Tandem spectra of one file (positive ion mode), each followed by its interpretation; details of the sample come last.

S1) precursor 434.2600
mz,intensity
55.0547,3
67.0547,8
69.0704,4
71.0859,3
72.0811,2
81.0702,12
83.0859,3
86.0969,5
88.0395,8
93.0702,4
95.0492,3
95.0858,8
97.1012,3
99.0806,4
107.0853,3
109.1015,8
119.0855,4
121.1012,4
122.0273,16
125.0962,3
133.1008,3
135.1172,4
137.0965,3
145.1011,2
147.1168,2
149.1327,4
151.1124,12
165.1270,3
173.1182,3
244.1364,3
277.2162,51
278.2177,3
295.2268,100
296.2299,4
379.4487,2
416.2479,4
Fragments with one fitting formula: 151.1124 C10H15O+, 109.1015 C8H13+, 95.0858 C7H11+, 88.0395 C3H6NO2+, 81.0702 C6H9+, 67.0547 C5H7+. It comes off at 257 s.

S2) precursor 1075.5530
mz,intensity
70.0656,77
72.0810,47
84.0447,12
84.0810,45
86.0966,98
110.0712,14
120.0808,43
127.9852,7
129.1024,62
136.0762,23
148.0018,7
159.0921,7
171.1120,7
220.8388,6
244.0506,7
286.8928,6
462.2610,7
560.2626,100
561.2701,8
Fragments with one fitting formula: 159.0921 C10H11N2+, 136.0762 C8H10NO+, 129.1024 C6H13N2O+, 120.0808 C8H10N+, 110.0712 C5H8N3+, 86.0966 C5H12N+, 84.0810 C5H10N+, 84.0447 C4H6NO+, 72.0810 C4H10N+, 70.0656 C4H8N+. Often a marker: 136.0762 (tyrosine immonium), 120.0808 (phenylalanine immonium), 86.0966 (leucine or isoleucine immonium); isomers are possible. It comes off at 257 s.

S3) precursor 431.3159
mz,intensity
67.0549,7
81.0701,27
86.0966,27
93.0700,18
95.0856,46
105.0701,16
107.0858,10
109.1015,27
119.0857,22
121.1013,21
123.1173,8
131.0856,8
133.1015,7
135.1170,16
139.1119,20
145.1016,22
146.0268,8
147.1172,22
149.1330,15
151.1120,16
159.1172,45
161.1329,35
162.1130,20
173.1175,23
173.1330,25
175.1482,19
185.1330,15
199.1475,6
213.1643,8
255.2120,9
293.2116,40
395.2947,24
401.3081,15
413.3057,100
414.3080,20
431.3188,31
Losses from the precursor: H2O to 413.3057, 2 H2O to 395.2947. Fragments with one fitting formula: 173.1330 C13H17+, 173.1175 C9H17O3+, 162.1130 C7H16NO3+, 161.1329 C12H17+, 159.1172 C12H15+, 151.1120 C10H15O+, 149.1330 C11H17+, 147.1172 C11H15+, 145.1016 C11H13+, 139.1119 C9H15O+, 135.1170 C10H15+, 133.1015 C10H13+, 131.0856 C10H11+, 123.1173 C9H15+, 121.1013 C9H13+, 119.0857 C9H11+, 109.1015 C8H13+, 107.0858 C8H11+, 105.0701 C8H9+, 95.0856 C7H11+, 93.0700 C7H9+, 86.0966 C5H12N+, 81.0701 C6H9+, 67.0549 C5H7+. Often a marker: 86.0966 (leucine or isoleucine immonium); isomers are possible. It comes off at 258 s.

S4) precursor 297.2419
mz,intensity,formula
55.0547,9,C4H7+
67.0546,42,C5H7+
69.0703,24,C5H9+
71.0495,7,C4H7O+
79.0545,12,C6H7+
81.0701,70,C6H9+
83.0857,14,C6H11+
85.0650,8,C5H9O+
91.0543,6,C7H7+
93.0700,24,C7H9+
95.0856,76,C7H11+
97.0649,8,C6H9O+
97.1013,16,C7H13+
105.0699,7,C8H9+
107.0856,20,C8H11+
109.1013,53,C8H13+
119.0857,9,C9H11+
121.1013,29,C9H13+
123.1169,29,C9H15+
125.0962,7,C8H13O+
131.0857,8,C10H11+
133.1013,11,C10H13+
135.1169,23,C10H15+
137.1326,13,C10H17+
139.1120,8,C9H15O+
145.1013,7,C11H13+
147.1170,14,C11H15+
149.1328,10,C11H17+
159.1169,6,C12H15+
161.1327,12,C12H17+
173.1328,9,
243.2109,13,C18H27+ (loss of 3 H2O)
261.2214,38,C18H29O+ (loss of 2 H2O)
279.2319,100,C18H31O2+ (loss of H2O)
280.2352,8,
297.2424,12,C18H33O3+ precursor
Tentatively the lipid FA 18:1;O2 (C18H34O4, [M+H-H2O]+). Confidence 0.55. It comes off at 259 s.

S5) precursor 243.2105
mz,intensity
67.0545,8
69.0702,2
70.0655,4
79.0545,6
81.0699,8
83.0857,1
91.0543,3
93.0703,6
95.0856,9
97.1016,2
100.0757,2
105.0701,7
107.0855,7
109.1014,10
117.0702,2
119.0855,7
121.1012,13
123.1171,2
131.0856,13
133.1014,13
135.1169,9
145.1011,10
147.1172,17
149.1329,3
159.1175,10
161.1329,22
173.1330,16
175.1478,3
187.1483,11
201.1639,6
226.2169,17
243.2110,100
Losses from the precursor: C3H6 to 201.1639, C4H8 to 187.1483, C5H8 to 175.1478. Fragments with one fitting formula: 173.1330 C13H17+, 161.1329 C12H17+, 159.1175 C12H15+, 149.1329 C11H17+, 147.1172 C11H15+, 145.1011 C11H13+, 135.1169 C10H15+, 133.1014 C10H13+, 131.0856 C10H11+, 123.1171 C9H15+, 121.1012 C9H13+, 119.0855 C9H11+, 117.0702 C9H9+, 109.1014 C8H13+, 107.0855 C8H11+, 105.0701 C8H9+, 97.1016 C7H13+, 95.0856 C7H11+, 93.0703 C7H9+, 91.0543 C7H7+, 83.0857 C6H11+, 81.0699 C6H9+, 79.0545 C6H7+, 69.0702 C5H9+, 67.0545 C5H7+. Often a marker: 91.0543 (benzyl or tropylium); isomers are possible. It comes off at 260 s.

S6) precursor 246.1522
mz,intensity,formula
55.0184,8,C3H3O+
55.0548,12,C4H7+
57.0704,10,C4H9+ (piece *CCCC)
58.9955,20,C2H3S+
67.0546,33,C5H7+
69.0703,36,C5H9+
70.0654,3,
73.0110,3,
74.0062,4,
76.0218,23,C2H6NS+
81.0701,59,C6H9+
83.0857,19,C6H11+
86.9901,18,C3H3OS+
87.0265,46,C4H7S+
88.0216,4,
88.0396,7,C3H6NO2+
88.0757,4,C4H10NO+
90.0374,3,
95.0856,2,
97.1012,4,C7H13+
99.0265,3,
101.0421,23,C5H9S+
105.0007,13,C3H5O2S+
106.0863,3,
115.0577,4,
116.0529,13,C5H10NS+
123.1169,12,C9H15+
142.1592,100,C9H20N+
143.1624,3,
157.1049,9,C9H17S+ (loss of C3H7NO2)
183.1203,6,C11H19S+ (loss of CH5NO2)
200.1469,43,C11H22NS+ (loss of CH2O2)
228.2323,3,
229.1260,95,C12H21O2S+ (loss of NH3)
230.1292,5,
246.1525,87,C12H24NO2S+ precursor
Likely 2-octyl-1,3-thiazolidine-4-carboxylic acid, CCCCCCCCC1NC(C(=O)O)CS1 (C12H23NO2S, [M+H]+). Likely class: Carboxylic acids and derivatives. Confidence 0.70. It comes off at 261 s.
Possible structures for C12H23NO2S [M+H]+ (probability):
  2-octyl-1,3-thiazolidine-4-carboxylic acid, CCCCCCCCC1NC(C(=O)O)CS1 0.70
  other 0.30

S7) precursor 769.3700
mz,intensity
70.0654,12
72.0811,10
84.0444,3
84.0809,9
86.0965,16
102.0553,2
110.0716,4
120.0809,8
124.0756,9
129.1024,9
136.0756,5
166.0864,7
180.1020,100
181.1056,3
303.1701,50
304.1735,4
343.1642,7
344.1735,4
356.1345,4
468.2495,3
Fragments with one fitting formula: 129.1024 C6H13N2O+, 124.0756 C7H10NO+, 120.0809 C8H10N+, 86.0965 C5H12N+, 84.0809 C5H10N+, 72.0811 C4H10N+, 70.0654 C4H8N+. Often a marker: 86.0965 (leucine or isoleucine immonium); isomers are possible. It comes off at 261 s.

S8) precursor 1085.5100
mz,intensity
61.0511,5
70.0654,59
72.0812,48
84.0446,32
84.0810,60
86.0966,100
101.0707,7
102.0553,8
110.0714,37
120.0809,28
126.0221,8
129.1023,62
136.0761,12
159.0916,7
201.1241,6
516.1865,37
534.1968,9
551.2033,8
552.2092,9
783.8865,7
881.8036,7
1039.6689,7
Fragments with one fitting formula: 159.0916 C10H11N2+, 136.0761 C8H10NO+, 129.1023 C6H13N2O+, 120.0809 C8H10N+, 110.0714 C5H8N3+, 102.0553 C4H8NO2+, 101.0707 C4H9N2O+, 86.0966 C5H12N+, 84.0810 C5H10N+, 84.0446 C4H6NO+, 72.0812 C4H10N+, 70.0654 C4H8N+. Often a marker: 120.0809 (phenylalanine immonium), 110.0714 (histidine immonium), 86.0966 (leucine or isoleucine immonium); isomers are possible. It comes off at 262 s.

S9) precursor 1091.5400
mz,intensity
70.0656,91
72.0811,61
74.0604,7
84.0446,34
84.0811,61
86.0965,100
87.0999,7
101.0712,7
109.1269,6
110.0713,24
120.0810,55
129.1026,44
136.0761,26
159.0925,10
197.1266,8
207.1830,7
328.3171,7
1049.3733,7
Fragments with one fitting formula: 159.0925 C10H11N2+, 136.0761 C8H10NO+, 129.1026 C6H13N2O+, 120.0810 C8H10N+, 110.0713 C5H8N3+, 101.0712 C4H9N2O+, 86.0965 C5H12N+, 84.0811 C5H10N+, 84.0446 C4H6NO+, 74.0604 C3H8NO+, 72.0811 C4H10N+, 70.0656 C4H8N+. Often a marker: 136.0761 (tyrosine immonium), 120.0810 (phenylalanine immonium), 110.0713 (histidine immonium); isomers are possible. It comes off at 263 s.

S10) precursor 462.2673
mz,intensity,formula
81.0701,8,C6H9+
93.0700,7,C7H9+
95.0856,9,C7H11+
105.0700,9,C8H9+
107.0856,11,C8H11+
109.1013,7,C8H13+
119.0856,9,C9H11+
121.1012,8,C9H13+
126.0220,100,C2H8NO3S+
131.0856,7,C10H11+
133.1012,8,C10H13+
143.0856,6,C11H11+
145.1012,11,C11H13+
147.1170,9,C11H15+
157.1014,10,C12H13+
159.1170,18,C12H15+
161.1327,7,C12H17+
171.1169,8,C13H15+
173.1326,6,C13H17+
183.1169,8,C14H15+
185.1327,12,C14H17+
199.1482,20,C15H19+
208.0640,26,C7H14NO4S+
209.1326,40,C16H17+
211.1483,11,C16H19+
213.1639,21,C16H21+
223.1483,7,C17H19+
225.1640,10,C17H21+
227.1435,32,C16H19O+
227.1787,15,C17H23+
237.1636,5,C18H21+
241.1954,9,C18H25+
319.2421,42,C24H31+
337.2526,67,C24H33O+
338.2564,8,
462.2675,55,C26H40NO4S+ precursor
Tentative composition C26H40NO4S+. Confidence 0.64. It comes off at 264 s.

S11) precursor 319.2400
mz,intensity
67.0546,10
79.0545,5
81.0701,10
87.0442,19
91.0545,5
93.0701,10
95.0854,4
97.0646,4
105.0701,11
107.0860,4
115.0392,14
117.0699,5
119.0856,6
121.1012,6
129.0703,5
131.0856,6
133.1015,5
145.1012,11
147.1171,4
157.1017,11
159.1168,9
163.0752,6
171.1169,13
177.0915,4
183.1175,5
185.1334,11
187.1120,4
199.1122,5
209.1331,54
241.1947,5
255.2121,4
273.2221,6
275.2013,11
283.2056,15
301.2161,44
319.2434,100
Fragments with one fitting formula: 171.1169 C13H15+, 159.1168 C12H15+, 157.1017 C12H13+, 147.1171 C11H15+, 145.1012 C11H13+, 133.1015 C10H13+, 131.0856 C10H11+, 129.0703 C10H9+, 121.1012 C9H13+, 119.0856 C9H11+, 117.0699 C9H9+, 115.0392 C5H7O3+, 107.0860 C8H11+, 105.0701 C8H9+, 97.0646 C6H9O+, 95.0854 C7H11+, 93.0701 C7H9+, 91.0545 C7H7+, 87.0442 C4H7O2+, 81.0701 C6H9+, 79.0545 C6H7+, 67.0546 C5H7+. It comes off at 265 s.

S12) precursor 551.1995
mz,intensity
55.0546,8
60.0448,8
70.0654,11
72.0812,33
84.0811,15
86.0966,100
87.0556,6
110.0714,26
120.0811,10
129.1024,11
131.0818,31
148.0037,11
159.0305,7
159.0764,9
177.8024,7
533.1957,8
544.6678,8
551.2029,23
Fragments with one fitting formula: 159.0764 C6H11N2O3+, 131.0818 C5H11N2O2+, 129.1024 C6H13N2O+, 120.0811 C8H10N+, 110.0714 C5H8N3+, 87.0556 C3H7N2O+, 86.0966 C5H12N+, 84.0811 C5H10N+, 72.0812 C4H10N+, 70.0654 C4H8N+, 60.0448 C2H6NO+, 55.0546 C4H7+. Often a marker: 110.0714 (histidine immonium), 86.0966 (leucine or isoleucine immonium); isomers are possible. It comes off at 265 s.

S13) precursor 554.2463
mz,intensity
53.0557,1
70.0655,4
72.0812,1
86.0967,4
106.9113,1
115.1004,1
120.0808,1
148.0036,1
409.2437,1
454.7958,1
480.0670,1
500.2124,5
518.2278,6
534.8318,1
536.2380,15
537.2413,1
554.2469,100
Candidate ion formulas, none certain: C27H37N3NaO8+, score 0.28. Fragments with one fitting formula: 120.0808 C8H10N+, 86.0967 C5H12N+, 72.0812 C4H10N+, 70.0655 C4H8N+. Often a marker: 86.0967 (leucine or isoleucine immonium), 70.0655 (proline immonium); isomers are possible. It comes off at 265 s.

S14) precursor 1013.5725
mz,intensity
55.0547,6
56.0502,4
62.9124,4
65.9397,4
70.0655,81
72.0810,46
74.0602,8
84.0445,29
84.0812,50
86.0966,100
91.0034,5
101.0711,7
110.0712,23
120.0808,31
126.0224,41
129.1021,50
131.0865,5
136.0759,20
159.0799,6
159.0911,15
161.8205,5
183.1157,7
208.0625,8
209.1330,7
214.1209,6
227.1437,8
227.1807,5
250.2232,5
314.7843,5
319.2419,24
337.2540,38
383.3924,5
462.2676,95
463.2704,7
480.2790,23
Fragments with one fitting formula: 136.0759 C8H10NO+, 129.1021 C6H13N2O+, 120.0808 C8H10N+, 110.0712 C5H8N3+, 101.0711 C4H9N2O+, 86.0966 C5H12N+, 84.0812 C5H10N+, 84.0445 C4H6NO+, 74.0602 C3H8NO+, 72.0810 C4H10N+, 70.0655 C4H8N+, 55.0547 C4H7+. Often a marker: 136.0759 (tyrosine immonium), 120.0808 (phenylalanine immonium), 110.0712 (histidine immonium); isomers are possible. It comes off at 266 s.

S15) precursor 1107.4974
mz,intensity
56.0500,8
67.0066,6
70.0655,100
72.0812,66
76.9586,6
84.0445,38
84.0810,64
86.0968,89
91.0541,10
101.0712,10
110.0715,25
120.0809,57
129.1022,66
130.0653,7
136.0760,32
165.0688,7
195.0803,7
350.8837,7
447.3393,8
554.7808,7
Fragments with one fitting formula: 136.0760 C8H10NO+, 130.0653 C9H8N+, 129.1022 C6H13N2O+, 120.0809 C8H10N+, 110.0715 C5H8N3+, 101.0712 C4H9N2O+, 91.0541 C7H7+, 86.0968 C5H12N+, 84.0810 C5H10N+, 84.0445 C4H6NO+, 72.0812 C4H10N+, 70.0655 C4H8N+, 56.0500 C3H6N+. Often a marker: 136.0760 (tyrosine immonium), 120.0809 (phenylalanine immonium), 110.0715 (histidine immonium); isomers are possible. It comes off at 266 s.

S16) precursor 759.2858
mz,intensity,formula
70.0655,22,C4H8N+
72.0811,20,C4H10N+
74.0604,4,C3H8NO+
84.0446,7,C4H6NO+
84.0810,13,C5H10N+
86.0966,33,C5H12N+
102.0551,3,
110.0714,15,C5H8N3+
120.0808,13,C8H10N+
129.1022,12,C6H13N2O+
136.0760,6,C8H10NO+
253.1334,4,
271.1083,3,
279.1139,3,
297.1234,100,C17H17N2O3+
298.1257,7,
299.1400,6,C17H19N2O3+
583.2561,46,C33H35N4O6+
584.2601,7,
Tentative composition C39H43N4O12+. Likely class: Tetrapyrroles and derivatives. Confidence 0.75. It comes off at 269 s.

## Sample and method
Source: Mus musculus
Mass spectrometer: Q Exactive
Preparation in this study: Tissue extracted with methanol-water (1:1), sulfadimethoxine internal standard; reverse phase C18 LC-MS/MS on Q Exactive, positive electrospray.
Extract: methanol-water (1:1)
Method: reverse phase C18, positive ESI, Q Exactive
Title: ABX 3D Mouse Plates 1-16
